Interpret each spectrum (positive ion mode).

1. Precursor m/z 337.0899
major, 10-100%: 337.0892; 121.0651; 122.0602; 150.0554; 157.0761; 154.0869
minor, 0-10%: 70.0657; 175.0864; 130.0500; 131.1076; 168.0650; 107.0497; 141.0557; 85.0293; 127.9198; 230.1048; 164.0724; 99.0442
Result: Small ions: 154.0869 C8H12NO2+, 150.0554 C8H8NO2+, 141.0557 C7H9O3+, 131.1076 C7H15O2+, 130.0500 C5H8NO3+, 122.0602 C7H8NO+, 121.0651 C8H9O+, 107.0497 C7H7O+, 99.0442 C5H7O2+, 85.0293 C4H5O2+, 70.0657 C4H8N+. No confident formula. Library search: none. It comes off at 286 s.

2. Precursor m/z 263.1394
major, 10-100%: 188.0709 [C11H10NO2+]; 263.1393 [C14H19N2O3+ precursor]; 132.0814 [C9H10N+]; 146.0605 [C9H8NO+]; 70.0659 [C4H8N+]; 97.0290 [C5H5O2+]; 132.0662 [C5H10NO3+]; 107.0497 [C7H7O+]; 246.1133 [C14H16NO3+]; 85.0291 [C4H5O2+]; 127.0393 [C6H7O3+]; 101.0236 [C4H5O3+]; 218.0815 [C12H12NO3+]; 69.0342 [C4H5O+]; 121.0650 [C8H9O+]; 246.1703
minor, 0-10%: 246.0755; 118.0656 [C8H8N+]
Result: [M+H]+ of C14H18N2O3; probably 2-(2-hydroxypropylamino)-3-(1H-indol-3-yl)propanoic acid, CC(O)CNC(Cc1c[nH]c2ccccc12)C(=O)O or a near isomer. Estimated probability 0.76. It comes off at 284 s.

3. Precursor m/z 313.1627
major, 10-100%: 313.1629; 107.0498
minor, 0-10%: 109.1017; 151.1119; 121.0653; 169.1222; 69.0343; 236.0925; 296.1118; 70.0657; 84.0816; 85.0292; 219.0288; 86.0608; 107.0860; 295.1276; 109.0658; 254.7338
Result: Small ions: 121.0653 C8H9O+, 109.1017 C8H13+, 107.0860 C8H11+, 107.0498 C7H7O+, 86.0608 C4H8NO+, 85.0292 C4H5O2+, 84.0816 C5H10N+, 70.0657 C4H8N+, 69.0343 C4H5O+. No confident formula. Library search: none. It comes off at 308 s.

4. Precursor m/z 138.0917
major, 10-100%: 121.0401; 138.0916 [C8H12NO+ precursor]; 121.0764; 110.0606 [C6H8NO+]; 93.0705 [C7H9+]; 82.0659 [C5H8N+]; 97.0655 [C6H9O+]; 83.0499 [C5H7O+]; 121.0653 [C8H9O+]; 96.0814 [C6H10N+]; 111.0446; 67.0551 [C5H7+]; 96.0451 [C5H6NO+]; 97.0529; 95.0499 [C6H7O+]; 111.0811 [C7H11O+]; 97.0290; 110.0970 [C7H12N+]
Result: Ion formula C8H12NO+; adduct and structure open. Estimated probability 1.00. It comes off at 280 s.

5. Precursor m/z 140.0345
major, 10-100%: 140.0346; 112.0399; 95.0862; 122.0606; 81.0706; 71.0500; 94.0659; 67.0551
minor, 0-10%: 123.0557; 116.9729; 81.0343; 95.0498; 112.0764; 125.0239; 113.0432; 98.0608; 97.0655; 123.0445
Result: Ion formula C6H6NO3+; adduct and structure open. May be an in-source fragment. It comes off at 293 s.

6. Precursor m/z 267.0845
major, 10-100%: 267.0839 [C11H16NaO6+ precursor]; 173.0715; 89.0605 [C4H9O2+]; 136.0620; 98.9849; 107.0494 [C7H7O+]; 192.0398 [C8H9NaO4+•]; 85.0290 [C4H5O2+]; 223.0599; 121.0651 [C8H9O+]; 124.0876; 251.0546 [C10H12NaO6+]
minor, 0-10%: 134.0608; 71.0498 [C4H7O+]; 136.0760; 81.0340 [C5H5O+]; 137.0601 [C8H9O2+]; 83.0499 [C5H7O+]
Result: Ion formula probably C11H16NaO6+. Another ion of the same compound would help confirm this. Estimated probability 0.66. It comes off at 282 s.

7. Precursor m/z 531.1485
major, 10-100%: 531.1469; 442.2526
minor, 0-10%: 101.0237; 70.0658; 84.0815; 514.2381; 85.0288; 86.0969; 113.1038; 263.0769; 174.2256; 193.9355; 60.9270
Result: Small ions: 101.0237 C4H5O3+, 86.0969 C5H12N+, 85.0288 C4H5O2+, 84.0815 C5H10N+, 70.0658 C4H8N+. No confident formula. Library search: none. It comes off at 311 s.

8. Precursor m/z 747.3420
major, 10-100%: 138.0553 [C7H8NO2+]; 747.3427 [C31H51N6O15+ precursor]; 128.0712 [C6H10NO2+]; 173.0925 [C7H13N2O3+]; 144.1023 [C7H14NO2+]; 302.1355 [C12H20N3O6+]; 391.1833; 168.0659 [C8H10NO3+]; 262.1405 [C10H20N3O5+]; 199.1081 [C9H15N2O3+]; 72.0816 [C4H10N+]; 82.0659 [C5H8N+]; 126.0557 [C6H8NO2+]; 144.0661 [C6H10NO3+]; 186.0766 [C8H12NO4+]; 329.1720 [C15H25N2O6+]
minor, 0-10%: 239.1037 [C11H15N2O4+]; 562.2731
Result: Ion C31H51N6O15+, likely [M+H]+ of C31H50N6O15; structure open. Estimated probability 0.75. It comes off at 310 s.

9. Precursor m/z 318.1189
major, 10-100%: 138.0553 [C7H8NO2+]; 168.0661 [C8H10NO3+]; 126.0553 [C6H8NO2+]; 301.1175 [C13H19NO7+•]; 96.0451 [C5H6NO+]; 107.0496 [C7H7O+]; 257.1265 [C12H19NO5+•]
minor, 0-10%: 152.0706 [C8H10NO2+]; 180.0657 [C9H10NO3+]; 139.0587; 98.0605 [C5H8NO+]; 300.1813; 105.0705 [C8H9+]; 69.0342 [C4H5O+]
Result: Ion formula probably C13H20NO8+. Estimated probability 0.79. It comes off at 311 s.

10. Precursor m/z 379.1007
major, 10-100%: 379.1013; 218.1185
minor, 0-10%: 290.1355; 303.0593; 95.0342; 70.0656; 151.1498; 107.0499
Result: Small ions: 107.0499 C7H7O+, 70.0656 C4H8N+. No confident formula. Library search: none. It comes off at 277 s.

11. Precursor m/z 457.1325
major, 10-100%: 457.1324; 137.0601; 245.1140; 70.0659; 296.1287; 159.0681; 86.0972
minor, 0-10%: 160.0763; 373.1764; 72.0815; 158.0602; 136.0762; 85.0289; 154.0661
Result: Small ions: 154.0661 C11H8N+, 136.0762 C8H10NO+, 86.0972 C5H12N+, 85.0289 C4H5O2+, 72.0815 C4H10N+, 70.0659 C4H8N+. No confident formula. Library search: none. It comes off at 313 s.

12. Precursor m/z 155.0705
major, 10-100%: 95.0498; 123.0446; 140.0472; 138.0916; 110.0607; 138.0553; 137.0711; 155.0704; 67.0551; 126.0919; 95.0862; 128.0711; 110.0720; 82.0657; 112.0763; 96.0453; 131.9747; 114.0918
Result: Ion C8H11O3+, likely [M+H]+ of C8H10O3; structure open. It comes off at 307 s.

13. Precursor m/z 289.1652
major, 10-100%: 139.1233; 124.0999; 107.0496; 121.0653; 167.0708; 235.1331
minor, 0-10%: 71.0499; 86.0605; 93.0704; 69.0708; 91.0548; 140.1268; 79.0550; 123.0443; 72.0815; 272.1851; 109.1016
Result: Mass differences fit 3 H2O to 235.1331. Small ions: 139.1233 C8H15N2+, 93.0704 C7H9+, 86.0605 C4H8NO+, 71.0499 C4H7O+. No confident formula. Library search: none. It comes off at 313 s.

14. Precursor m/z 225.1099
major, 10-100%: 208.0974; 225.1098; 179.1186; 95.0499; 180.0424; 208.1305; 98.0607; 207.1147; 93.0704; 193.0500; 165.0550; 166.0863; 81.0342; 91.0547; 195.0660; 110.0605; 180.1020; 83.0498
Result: Ion formula probably C10H18NaO4+. Another ion of the same compound would help confirm this. Some main peaks are unassigned, so the spectrum may be mixed. It comes off at 283 s.

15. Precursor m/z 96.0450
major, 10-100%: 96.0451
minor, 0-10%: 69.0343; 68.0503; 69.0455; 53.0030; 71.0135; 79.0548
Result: Mass differences fit HCN to 69.0343, CO to 68.0503. Small ions: 69.0343 C4H5O+, 68.0503 C4H6N+. No confident formula. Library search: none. It comes off at 303 s.

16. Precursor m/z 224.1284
major, 10-100%: 224.1285 [C12H18NO3+ precursor]; 165.0549 [C9H9O3+]; 93.0705 [C7H9+]; 180.0421; 95.0498 [C6H7O+]; 193.0499; 121.0653 [C8H9O+]; 79.0549 [C6H7+]; 163.0393; 107.0498 [C7H7O+]; 195.0654; 91.0549 [C7H7+]; 137.0602 [C8H9O2+]; 58.0660 [C3H8N+]; 153.0912 [C9H13O2+]; 183.0655; 119.0497 [C8H7O+]; 206.0817
Result: Ion formula probably C12H18NO3+. Estimated probability 0.89. It comes off at 288 s.

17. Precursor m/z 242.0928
major, 10-100%: 242.0928 [C13H12N3O2+ precursor]; 214.0616 [C11H8N3O2+]
minor, 0-10%: 168.0742; 81.0342 [C5H5O+]; 215.0655; 224.0924; 167.0711; 225.1240; 161.0961; 224.1283; 93.0372; 95.0497 [C6H7O+]; 70.0657; 107.0497 [C7H7O+]; 140.0167; 110.0605 [C6H8NO+]; 95.0860; 123.0444 [C7H7O2+]
Result: Ion formula probably C13H12N3O2+. Estimated probability 0.51. It comes off at 312 s.

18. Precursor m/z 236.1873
major, 10-100%: 177.1391 [C11H17N2+]; 236.1877 [C12H22N5+ precursor]; 178.1427; 192.1023
minor, 0-10%: 219.1626; 140.0347; 135.0917 [C8H11N2+]; 153.1027
Result: Ion C12H22N5+, likely [M+H]+ of C12H21N5; structure open. This scan alone may not settle the call. Estimated probability 0.91. It comes off at 304 s.

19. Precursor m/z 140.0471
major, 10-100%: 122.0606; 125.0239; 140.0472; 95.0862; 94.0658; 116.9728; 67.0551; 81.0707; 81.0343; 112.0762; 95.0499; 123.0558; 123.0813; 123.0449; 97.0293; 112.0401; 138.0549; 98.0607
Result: Small ions: 125.0239 C6H5O3+, 123.0449 C7H7O2+, 112.0401 C5H6NO2+, 97.0293 C5H5O2+, 95.0499 C6H7O+, 81.0343 C5H5O+. No confident formula. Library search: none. It comes off at 310 s.

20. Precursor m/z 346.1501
major, 10-100%: 107.0498 [C7H7O+]; 329.1132; 108.0529
minor, 0-10%: 196.0640
Result: Ion C15H24NO8+, likely [M+NH4]+ of C15H20O8; structure open. This scan alone may not settle the call. Estimated probability 0.93. It comes off at 278 s.

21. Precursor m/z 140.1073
major, 10-100%: 140.1073 [C8H14NO+ precursor]; 122.0606; 95.0862 [C7H11+]; 112.0399; 94.0658 [C6H8N+]; 71.0500 [C4H7O+]; 122.0970 [C8H12N+]; 81.0706 [C6H9+]; 81.0342 [C5H5O+]; 95.0498 [C6H7O+]; 116.9727; 67.0551 [C5H7+]; 123.0557; 112.0762 [C6H10NO+]; 123.0813 [C8H11O+]; 96.0816 [C6H10N+]; 97.0655 [C6H9O+]; 123.0920
Result: Ion formula C8H14NO+; adduct and structure open. Estimated probability 0.94. It comes off at 298 s.

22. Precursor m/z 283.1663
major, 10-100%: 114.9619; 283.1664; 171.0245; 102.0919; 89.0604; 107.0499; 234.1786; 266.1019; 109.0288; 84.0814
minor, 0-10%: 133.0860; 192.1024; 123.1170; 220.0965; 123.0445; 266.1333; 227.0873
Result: Ion formula probably C14H23N2O4+. Another ion of the same compound would help confirm this. Some main peaks are unassigned, so the spectrum may be mixed. It comes off at 291 s.

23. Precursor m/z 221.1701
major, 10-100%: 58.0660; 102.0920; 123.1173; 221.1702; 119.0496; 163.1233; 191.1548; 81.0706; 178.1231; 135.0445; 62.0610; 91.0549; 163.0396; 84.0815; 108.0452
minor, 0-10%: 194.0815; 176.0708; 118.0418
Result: Small ions: 102.0920 C5H12NO+. No confident formula. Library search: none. It comes off at 291 s.

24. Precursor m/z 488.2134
major, 10-100%: 209.0809 [C11H13O4+]; 86.0970; 183.0656 [C9H11O4+]; 140.0168; 84.0816; 70.0659; 123.0442 [C7H7O2+]; 129.1025; 130.0865; 107.0499 [C7H7O+]; 445.2064; 72.0813; 403.1940; 243.0429; 210.0849; 244.0482; 85.0287 [C4H5O2+]; 67.9144
Result: Ion formula probably C22H34NO11+. This spectrum alone may not be enough to confirm it. Estimated probability 0.72. It comes off at 309 s.

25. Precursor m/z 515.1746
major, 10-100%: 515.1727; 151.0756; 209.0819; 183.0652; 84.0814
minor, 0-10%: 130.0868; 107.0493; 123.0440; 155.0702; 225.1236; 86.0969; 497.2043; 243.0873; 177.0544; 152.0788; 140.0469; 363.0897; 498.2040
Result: Small ions: 130.0868 C6H12NO2+, 107.0493 C7H7O+, 86.0969 C5H12N+, 84.0814 C5H10N+. No confident formula. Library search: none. It comes off at 313 s.

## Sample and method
Sample origin: Cyrtopodium glutiniferum
Mass spectrometer: Q Exactive Plus
Preparation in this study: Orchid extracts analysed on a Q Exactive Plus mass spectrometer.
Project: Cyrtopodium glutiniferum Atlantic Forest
